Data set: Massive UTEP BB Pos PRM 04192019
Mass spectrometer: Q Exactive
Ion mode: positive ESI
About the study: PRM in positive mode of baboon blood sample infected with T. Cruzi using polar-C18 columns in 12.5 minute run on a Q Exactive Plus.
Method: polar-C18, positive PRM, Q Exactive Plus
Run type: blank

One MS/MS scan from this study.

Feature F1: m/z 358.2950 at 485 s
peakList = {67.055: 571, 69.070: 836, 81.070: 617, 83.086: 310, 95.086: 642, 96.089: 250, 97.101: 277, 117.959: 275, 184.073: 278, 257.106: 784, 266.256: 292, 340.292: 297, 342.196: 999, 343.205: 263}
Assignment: Ion formula C20H40NO4+; adduct and structure open. This scan alone may not settle the call.
